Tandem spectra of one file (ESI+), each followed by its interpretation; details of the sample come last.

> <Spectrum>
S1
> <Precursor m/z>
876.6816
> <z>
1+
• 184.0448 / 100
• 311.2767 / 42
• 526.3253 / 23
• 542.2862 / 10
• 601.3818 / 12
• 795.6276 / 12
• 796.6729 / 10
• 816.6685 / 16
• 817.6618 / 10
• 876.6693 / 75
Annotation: Tentative composition C52H95NO7P+. This scan alone may not settle the call. Eluted at 23.8 min.

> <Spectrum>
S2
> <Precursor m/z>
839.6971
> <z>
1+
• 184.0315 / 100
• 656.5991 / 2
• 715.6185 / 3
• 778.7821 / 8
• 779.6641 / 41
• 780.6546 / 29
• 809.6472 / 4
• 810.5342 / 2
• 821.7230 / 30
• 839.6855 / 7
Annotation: C49H96N2O6P+; most likely C49H95N2O6P as [M+H]+. No structure assigned. Class: Sphingolipids. This scan alone may not settle the call. Eluted at 23.4 min.

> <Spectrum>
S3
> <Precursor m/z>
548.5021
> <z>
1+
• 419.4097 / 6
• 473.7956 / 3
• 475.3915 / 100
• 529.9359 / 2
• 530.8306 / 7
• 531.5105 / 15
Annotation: The ion is C35H66NO3+. This scan alone may not settle the call. Some main peaks are unassigned, so the spectrum may be mixed. Eluted at 23.5 min.

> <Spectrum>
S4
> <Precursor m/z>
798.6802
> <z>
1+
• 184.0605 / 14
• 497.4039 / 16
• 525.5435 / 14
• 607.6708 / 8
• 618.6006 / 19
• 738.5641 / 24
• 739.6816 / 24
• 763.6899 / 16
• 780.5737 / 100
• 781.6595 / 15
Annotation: The ion is C47H92NO8+. This scan alone may not settle the call. Eluted at 24.1 min.

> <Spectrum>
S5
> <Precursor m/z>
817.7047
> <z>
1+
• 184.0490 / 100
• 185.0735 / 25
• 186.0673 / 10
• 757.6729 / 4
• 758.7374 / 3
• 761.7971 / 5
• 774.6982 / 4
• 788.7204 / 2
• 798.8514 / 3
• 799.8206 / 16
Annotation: Tentatively the lipid SM 42:1;O2 (C47H95N2O6P, [M+H]+). The selected precursor is its M+2 isotope peak. Eluted at 23.6 min.

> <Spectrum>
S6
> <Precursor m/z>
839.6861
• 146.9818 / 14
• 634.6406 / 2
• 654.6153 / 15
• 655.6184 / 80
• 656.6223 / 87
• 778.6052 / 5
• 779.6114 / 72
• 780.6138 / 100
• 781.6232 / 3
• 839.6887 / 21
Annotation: Neutral losses: C3H9N to 780.6138. Tentative composition C47H95N2NaO6P+. The selected precursor is its M+2 isotope peak. Eluted at 24.2 min.

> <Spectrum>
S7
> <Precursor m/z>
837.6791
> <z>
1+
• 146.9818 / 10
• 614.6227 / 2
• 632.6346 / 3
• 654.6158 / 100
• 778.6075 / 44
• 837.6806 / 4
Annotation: Neutral losses: C3H9N to 778.6075. Main product ions: 778.6075 C44H86NNaO6P+, 146.9818 C2H5NaO4P+. Probably SM 42:1;O2, C47H95N2O6P, as [M+Na]+. Eluted at 24.3 min.

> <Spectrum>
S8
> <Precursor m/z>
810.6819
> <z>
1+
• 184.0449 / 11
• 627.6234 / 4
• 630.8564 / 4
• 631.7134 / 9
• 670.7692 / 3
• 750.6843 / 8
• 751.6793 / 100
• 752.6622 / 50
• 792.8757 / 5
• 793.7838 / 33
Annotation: C48H92NO8+; most likely C48H91NO8 as [M+H]+. No structure assigned. This scan alone may not settle the call. Eluted at 23.5 min.

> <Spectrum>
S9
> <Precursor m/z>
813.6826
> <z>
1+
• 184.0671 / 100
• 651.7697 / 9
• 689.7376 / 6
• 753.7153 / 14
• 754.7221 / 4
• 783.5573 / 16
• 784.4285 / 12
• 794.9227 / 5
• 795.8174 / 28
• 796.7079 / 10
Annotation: Tentative composition C47H94N2O6P+. This scan alone may not settle the call. Some main peaks are unassigned, so the spectrum may be mixed. Eluted at 23.9 min.

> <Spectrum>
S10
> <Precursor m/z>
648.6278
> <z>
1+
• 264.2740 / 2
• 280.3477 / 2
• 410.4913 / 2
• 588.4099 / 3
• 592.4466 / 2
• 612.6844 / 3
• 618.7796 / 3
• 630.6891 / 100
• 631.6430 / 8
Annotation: Likely inorganic or metal-containing ion. Eluted at 24.5 min.

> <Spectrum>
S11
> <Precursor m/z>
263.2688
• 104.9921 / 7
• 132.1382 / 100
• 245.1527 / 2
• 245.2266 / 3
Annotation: Tentative composition C14H35N2O2+. Eluted at 23.7 min.

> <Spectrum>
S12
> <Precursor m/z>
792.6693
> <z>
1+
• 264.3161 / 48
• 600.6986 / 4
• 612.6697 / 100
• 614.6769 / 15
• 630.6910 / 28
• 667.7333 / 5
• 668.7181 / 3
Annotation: The ion is C48H90NO7+. This scan alone may not settle the call. Eluted at 23.5 min.

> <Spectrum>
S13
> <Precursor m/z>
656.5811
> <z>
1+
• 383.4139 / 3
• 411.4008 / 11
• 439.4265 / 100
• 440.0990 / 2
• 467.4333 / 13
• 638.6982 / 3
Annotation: The ion is C39H78NO6+. This scan alone may not settle the call. Eluted at 24.4 min.

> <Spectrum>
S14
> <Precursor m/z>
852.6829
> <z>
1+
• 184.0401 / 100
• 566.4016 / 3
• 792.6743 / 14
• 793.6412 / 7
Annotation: The ion is C50H95NO7P+. This scan alone may not settle the call. Eluted at 24.0 min.

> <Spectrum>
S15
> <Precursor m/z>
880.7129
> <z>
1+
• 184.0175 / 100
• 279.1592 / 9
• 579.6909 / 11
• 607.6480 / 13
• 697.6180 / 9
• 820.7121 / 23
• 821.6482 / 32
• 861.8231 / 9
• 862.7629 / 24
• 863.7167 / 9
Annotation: Tentative composition C52H99NO7P+. This scan alone may not settle the call. Eluted at 24.4 min.

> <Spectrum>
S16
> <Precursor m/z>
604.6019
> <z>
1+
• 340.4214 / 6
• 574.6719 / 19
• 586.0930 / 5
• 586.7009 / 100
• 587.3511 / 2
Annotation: The ion is C40H78NO2+. This scan alone may not settle the call. Some main peaks are unassigned, so the spectrum may be mixed. Eluted at 24.5 min.

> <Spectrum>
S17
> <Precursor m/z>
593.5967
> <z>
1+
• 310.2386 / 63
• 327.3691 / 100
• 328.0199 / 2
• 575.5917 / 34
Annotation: Tentative composition C38H77N2O2+. This scan alone may not settle the call. Some main peaks are unassigned, so the spectrum may be mixed. Eluted at 24.0 min.

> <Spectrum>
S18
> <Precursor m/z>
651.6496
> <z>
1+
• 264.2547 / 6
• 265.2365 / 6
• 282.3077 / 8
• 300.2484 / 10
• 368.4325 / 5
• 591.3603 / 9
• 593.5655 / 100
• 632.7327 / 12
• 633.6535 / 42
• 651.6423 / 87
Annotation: Likely inorganic or metal-containing ion. This scan alone may not settle the call. Eluted at 24.0 min.

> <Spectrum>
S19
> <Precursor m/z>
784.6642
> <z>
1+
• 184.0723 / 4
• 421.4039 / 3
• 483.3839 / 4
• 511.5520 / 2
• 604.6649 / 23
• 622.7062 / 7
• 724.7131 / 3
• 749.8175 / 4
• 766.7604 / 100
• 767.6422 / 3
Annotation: Tentative composition C46H90NO8+. This scan alone may not settle the call. Some main peaks are unassigned, so the spectrum may be mixed. Eluted at 23.6 min.

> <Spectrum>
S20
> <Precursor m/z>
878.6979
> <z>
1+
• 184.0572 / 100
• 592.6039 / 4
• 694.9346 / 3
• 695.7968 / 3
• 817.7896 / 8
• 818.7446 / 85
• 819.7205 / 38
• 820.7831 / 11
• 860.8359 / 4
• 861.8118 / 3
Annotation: Tentative composition C52H97NO7P+. This scan alone may not settle the call. Eluted at 24.1 min.

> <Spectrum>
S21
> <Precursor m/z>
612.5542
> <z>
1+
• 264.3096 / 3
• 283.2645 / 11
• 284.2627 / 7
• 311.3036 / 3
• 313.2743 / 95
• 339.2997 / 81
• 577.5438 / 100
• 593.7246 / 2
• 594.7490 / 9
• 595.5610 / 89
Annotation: The ion is C37H74NO5+. This scan alone may not settle the call. Eluted at 23.4 min.

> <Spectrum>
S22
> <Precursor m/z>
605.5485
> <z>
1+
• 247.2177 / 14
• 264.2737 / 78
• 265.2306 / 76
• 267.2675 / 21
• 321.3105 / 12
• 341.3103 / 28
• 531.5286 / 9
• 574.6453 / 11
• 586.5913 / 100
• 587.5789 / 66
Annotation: Tentative composition C39H73O4+. Some main peaks are unassigned, so the spectrum may be mixed. Eluted at 24.4 min.

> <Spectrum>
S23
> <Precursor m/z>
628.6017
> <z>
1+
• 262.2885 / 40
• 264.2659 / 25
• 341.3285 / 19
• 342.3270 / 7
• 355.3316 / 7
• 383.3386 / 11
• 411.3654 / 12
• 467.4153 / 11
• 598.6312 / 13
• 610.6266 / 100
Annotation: The ion is C42H78NO2+. This scan alone may not settle the call. Some main peaks are unassigned, so the spectrum may be mixed. Eluted at 23.7 min.

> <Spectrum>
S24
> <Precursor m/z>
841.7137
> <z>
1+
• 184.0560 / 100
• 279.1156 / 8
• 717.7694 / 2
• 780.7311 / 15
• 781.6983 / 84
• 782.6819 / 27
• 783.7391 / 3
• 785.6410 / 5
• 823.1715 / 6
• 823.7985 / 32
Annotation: Tentative composition C49H98N2O6P+. This scan alone may not settle the call. Eluted at 24.4 min.

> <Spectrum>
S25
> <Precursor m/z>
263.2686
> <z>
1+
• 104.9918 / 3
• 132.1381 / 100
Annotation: Tentative composition C14H35N2O2+. Eluted at 24.2 min.

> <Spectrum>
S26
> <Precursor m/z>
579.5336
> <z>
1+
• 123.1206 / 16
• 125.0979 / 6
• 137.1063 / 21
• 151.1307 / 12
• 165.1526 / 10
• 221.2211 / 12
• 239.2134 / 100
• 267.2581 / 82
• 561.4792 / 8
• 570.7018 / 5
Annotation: The ion is C37H71O4+. This scan alone may not settle the call. Eluted at 24.2 min.

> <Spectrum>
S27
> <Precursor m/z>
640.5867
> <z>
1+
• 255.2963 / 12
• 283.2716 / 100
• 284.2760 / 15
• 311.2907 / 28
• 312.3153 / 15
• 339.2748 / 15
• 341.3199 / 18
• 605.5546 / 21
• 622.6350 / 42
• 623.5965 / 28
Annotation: Tentative composition C39H78NO5+. Some main peaks are unassigned, so the spectrum may be mixed. Eluted at 24.4 min.

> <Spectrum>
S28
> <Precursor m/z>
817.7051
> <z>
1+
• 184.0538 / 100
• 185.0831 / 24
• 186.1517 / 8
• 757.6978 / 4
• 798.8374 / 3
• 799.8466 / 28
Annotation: Tentative composition C47H96N2O6P+. The selected precursor is its M+2 isotope peak. Eluted at 24.4 min.

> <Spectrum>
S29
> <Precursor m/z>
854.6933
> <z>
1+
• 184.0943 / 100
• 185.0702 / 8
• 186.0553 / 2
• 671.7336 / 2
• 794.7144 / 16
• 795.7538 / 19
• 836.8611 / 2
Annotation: Tentative composition C50H97NO7P+. This scan alone may not settle the call. Eluted at 24.0 min.

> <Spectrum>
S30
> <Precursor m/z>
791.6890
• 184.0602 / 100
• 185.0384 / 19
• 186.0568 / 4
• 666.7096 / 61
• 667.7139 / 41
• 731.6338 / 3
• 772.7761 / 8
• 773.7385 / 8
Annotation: Tentative composition C45H94N2O6P+. The selected precursor is its M+2 isotope peak. Eluted at 23.7 min.

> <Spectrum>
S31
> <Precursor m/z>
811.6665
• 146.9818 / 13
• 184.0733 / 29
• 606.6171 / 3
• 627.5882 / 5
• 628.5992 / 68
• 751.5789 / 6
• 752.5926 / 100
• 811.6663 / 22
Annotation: Neutral losses: C3H9N to 752.5926. Fragment formulas: 752.5926 C42H84NNaO6P+, 146.9818 C2H5NaO4P+. Probably SM 40:0;O2, C45H93N2O6P, as [M+Na]+. Eluted at 23.7 min.

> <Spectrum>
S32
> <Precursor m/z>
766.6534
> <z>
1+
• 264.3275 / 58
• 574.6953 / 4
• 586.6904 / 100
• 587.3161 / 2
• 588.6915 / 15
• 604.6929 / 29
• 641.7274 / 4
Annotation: The ion is C46H88NO7+. This scan alone may not settle the call. Some main peaks are unassigned, so the spectrum may be mixed. Eluted at 23.6 min.

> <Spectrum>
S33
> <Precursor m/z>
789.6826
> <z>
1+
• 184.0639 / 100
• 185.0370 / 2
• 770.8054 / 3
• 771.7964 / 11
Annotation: Tentatively the lipid SM 40:0;O2 (C45H93N2O6P, [M+H]+). This scan alone may not settle the call. Eluted at 23.8 min.

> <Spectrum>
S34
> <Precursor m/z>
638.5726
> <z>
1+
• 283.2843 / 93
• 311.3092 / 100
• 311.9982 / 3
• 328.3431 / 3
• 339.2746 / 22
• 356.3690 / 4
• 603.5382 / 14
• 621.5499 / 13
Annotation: Tentative composition C39H76NO5+. This scan alone may not settle the call. Eluted at 23.4 min.

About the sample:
MS platform: LTQ Velos ETD
Sample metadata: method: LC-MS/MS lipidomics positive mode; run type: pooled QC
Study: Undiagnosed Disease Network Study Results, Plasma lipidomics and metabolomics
